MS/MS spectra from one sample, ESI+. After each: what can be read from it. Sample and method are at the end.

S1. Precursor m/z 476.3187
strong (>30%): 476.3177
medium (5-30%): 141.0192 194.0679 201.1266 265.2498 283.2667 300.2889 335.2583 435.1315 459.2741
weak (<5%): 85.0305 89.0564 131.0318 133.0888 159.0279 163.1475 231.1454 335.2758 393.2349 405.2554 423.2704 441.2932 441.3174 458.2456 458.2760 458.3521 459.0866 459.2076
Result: Tentative composition C24H46NO8+. This spectrum alone may not be enough to confirm it. Eluted at 71 s.

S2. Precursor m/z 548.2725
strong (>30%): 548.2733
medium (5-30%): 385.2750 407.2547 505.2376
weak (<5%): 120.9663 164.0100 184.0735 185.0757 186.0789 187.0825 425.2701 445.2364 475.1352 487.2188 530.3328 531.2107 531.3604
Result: The ion is C27H44NNaO7P+. Likely class: Glycerophospholipids. (p = 0.98). Eluted at 71 s.
Peaks: 548.2733 C27H44NNaO7P+ (precursor); 487.2188 C25H37NaO6P+ loss of C2H7NO; 407.2547 C25H36NaO3+; 385.2750 C25H37O3+

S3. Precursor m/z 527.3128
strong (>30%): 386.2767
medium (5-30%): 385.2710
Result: The ion is C28H48O7P+. This ion alone may not settle the call. Eluted at 76 s.

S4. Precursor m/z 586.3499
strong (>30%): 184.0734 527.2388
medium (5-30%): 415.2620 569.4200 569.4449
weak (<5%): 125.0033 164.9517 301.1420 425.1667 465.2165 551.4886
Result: Likely formula C30H52NO8P ([M+H]+, ion C30H53NO8P+). (p = 0.74). Eluted at 87 s.
Peaks: 415.2620 C22H40O5P+; 184.0734 C5H15NO4P+

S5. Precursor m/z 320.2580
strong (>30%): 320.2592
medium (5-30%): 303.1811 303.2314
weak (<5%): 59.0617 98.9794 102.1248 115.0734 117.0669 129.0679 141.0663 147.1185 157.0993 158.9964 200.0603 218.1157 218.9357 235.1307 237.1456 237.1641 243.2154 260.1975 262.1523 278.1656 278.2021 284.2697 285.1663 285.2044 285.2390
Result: The ion is C20H34NO2+. Eluted at 88 s.

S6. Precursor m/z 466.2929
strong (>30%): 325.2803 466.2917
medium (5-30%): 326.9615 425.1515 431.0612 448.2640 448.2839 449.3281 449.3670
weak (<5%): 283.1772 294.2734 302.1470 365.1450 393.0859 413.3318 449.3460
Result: Tentative composition C22H45NO7P+. Eluted at 91 s.

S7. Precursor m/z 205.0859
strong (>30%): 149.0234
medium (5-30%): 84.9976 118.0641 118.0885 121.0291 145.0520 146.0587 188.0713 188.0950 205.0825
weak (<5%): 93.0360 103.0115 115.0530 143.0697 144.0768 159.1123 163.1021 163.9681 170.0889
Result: Tentatively Monobutyl phthalate, CCCCOC(=O)c1ccccc1C(=O)O or a related isomer (C12H14O4, [M+H-H2O]+). Likely class: Benzene and substituted derivatives. (p = 0.61). Eluted at 93 s.
Chance of each structure for C12H14O4 [M+H-H2O]+: 0.35 Monobutyl phthalate, CCCCOC(=O)c1ccccc1C(=O)O; 0.65 other
Peaks: 149.0234 C8H5O3+ loss of C4H8; 121.0291 C7H5O2+ loss of C5H8O

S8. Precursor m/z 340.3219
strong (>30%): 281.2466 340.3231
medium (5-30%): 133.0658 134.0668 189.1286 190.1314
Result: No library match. Formula candidates: C21H42NO2+, score 0.65. Top candidate: [M+H]+ of C21H41NO2. Eluted at 95 s.

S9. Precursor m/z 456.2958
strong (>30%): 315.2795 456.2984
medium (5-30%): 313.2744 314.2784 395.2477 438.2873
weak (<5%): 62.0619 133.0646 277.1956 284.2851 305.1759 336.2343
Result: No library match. No formula scored well. Neutral losses: H2O to 438.2873, C2H8NO4P to 315.2795. Eluted at 99 s.

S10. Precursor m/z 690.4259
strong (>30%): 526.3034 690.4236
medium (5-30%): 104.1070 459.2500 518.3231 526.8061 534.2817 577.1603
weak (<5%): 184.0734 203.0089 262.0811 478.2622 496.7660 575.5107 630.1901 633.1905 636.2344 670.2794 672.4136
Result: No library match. Formula candidates: C44H56N3O4+, score 0.33. By mass alone: 104.1070 C5H14NO+. Eluted at 101 s.

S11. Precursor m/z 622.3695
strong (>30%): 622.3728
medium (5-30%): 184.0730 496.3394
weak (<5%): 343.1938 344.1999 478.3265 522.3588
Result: Likely formula C30H56NO10P ([M+H]+, ion C30H57NO10P+). Likely class: Glycerophospholipids. (p = 0.81). Eluted at 106 s.
Peaks: 622.3728 C30H57NO10P+ (precursor); 522.3588 C26H53NO7P+; 496.3394 C24H51NO7P+; 478.3265 C24H49NO6P+; 344.1999 C17H31NO4P+; 184.0730 C5H15NO4P+

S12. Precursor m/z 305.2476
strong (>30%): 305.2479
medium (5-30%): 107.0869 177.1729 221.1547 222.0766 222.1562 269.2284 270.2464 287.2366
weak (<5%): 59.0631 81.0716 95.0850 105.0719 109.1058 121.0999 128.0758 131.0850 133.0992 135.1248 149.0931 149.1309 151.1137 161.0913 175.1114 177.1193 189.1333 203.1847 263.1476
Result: The ion is C20H33O2+. Eluted at 110 s.

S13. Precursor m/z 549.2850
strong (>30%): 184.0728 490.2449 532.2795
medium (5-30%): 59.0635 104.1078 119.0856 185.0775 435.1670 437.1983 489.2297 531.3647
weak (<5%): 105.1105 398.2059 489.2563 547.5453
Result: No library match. No formula scored well. By mass alone: 119.0856 C9H11+, 104.1078 C5H14NO+. Often a marker: 104.1078 (choline); isomers are possible. Eluted at 114 s.

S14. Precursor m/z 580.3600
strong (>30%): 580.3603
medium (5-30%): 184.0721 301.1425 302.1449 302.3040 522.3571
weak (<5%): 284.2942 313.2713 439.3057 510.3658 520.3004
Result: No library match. Formula candidates: C28H55NO9P+, score 0.42. Eluted at 120 s.

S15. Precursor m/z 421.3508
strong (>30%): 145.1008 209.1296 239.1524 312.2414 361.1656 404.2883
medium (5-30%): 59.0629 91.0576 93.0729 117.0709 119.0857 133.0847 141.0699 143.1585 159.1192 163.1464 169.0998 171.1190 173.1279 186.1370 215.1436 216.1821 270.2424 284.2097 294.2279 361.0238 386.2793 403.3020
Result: The ion is C23H49O6+. This ion alone may not settle the call. Eluted at 128 s.

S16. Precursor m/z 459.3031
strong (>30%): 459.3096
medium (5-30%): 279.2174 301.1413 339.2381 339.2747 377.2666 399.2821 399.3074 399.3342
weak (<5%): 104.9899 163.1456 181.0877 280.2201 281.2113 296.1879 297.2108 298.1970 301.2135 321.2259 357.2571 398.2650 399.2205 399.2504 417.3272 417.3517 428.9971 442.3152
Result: Tentative composition C23H48KO6+. This ion alone may not settle the call. Eluted at 131 s.

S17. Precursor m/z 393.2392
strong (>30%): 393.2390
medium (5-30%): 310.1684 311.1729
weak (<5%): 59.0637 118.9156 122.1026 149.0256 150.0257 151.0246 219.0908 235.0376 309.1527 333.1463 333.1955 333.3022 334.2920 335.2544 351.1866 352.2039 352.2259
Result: The ion is C21H38KO4+. This ion alone may not settle the call. Eluted at 136 s.

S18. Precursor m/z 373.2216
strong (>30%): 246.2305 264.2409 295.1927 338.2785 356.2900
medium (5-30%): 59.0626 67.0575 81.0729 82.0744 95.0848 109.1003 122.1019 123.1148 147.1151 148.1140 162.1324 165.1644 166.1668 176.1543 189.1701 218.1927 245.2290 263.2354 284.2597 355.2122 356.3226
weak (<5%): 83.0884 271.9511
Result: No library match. No formula scored well. Neutral losses: H2O to 355.2122. By mass alone: 165.1644 C12H21+. Eluted at 139 s.

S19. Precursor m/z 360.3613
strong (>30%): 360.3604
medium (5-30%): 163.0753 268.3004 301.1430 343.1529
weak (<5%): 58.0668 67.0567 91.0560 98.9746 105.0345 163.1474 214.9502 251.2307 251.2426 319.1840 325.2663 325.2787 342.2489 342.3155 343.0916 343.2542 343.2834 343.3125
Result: The ion is C25H46N+. Eluted at 141 s.

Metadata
Source: Mus musculus
Method: QTOF positive mode
Medium: high fat diet for 10 weeks
Genotype: knockout
Material: liver
Data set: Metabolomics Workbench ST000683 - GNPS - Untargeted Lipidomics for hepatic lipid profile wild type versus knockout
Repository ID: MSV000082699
